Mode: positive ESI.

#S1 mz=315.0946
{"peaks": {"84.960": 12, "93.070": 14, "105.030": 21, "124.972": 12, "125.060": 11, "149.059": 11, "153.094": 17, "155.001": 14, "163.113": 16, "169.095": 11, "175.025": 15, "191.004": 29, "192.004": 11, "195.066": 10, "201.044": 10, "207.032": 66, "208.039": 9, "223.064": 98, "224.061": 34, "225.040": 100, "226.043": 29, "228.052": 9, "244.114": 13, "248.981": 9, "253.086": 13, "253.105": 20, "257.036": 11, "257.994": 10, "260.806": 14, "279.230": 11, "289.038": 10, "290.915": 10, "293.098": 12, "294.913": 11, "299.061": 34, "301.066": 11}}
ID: Likely siloxane background ion. This scan alone may not settle the call. Confidence 0.93. Retention time: 63 s.

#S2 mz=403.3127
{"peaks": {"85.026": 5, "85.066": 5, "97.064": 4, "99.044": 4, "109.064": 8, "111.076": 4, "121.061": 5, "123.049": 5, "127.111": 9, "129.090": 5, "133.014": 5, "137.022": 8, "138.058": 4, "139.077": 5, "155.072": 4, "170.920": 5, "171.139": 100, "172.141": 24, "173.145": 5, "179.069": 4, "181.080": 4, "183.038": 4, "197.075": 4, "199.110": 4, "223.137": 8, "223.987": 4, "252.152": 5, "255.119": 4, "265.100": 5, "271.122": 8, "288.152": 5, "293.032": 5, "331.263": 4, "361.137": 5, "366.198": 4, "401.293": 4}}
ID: By mass alone: 171.139 C10H19O2+, 85.066 C5H9O+. Retention time: 404 s.

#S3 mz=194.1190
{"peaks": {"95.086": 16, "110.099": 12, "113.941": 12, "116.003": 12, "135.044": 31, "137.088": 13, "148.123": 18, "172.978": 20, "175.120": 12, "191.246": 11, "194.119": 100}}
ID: Ion formula probably C11H16NO2+. This scan alone may not settle the call. Retention time: 411 s.

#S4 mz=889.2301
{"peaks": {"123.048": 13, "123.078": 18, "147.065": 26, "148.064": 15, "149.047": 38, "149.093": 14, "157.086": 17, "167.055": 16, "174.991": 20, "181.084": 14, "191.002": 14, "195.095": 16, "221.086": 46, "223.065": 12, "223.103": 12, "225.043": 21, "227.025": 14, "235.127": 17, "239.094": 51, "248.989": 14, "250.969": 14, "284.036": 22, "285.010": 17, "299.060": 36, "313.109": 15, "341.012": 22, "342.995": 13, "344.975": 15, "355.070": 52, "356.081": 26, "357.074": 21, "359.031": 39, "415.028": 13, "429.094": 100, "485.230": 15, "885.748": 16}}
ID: Likely siloxane background ion. This scan alone may not settle the call. Confidence 0.93. Retention time: 587 s.

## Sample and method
Acquired on: maXis
Sample metadata: method: maXis; run type: blank
Dataset: UCSF E lenta cultures of 30 isolates
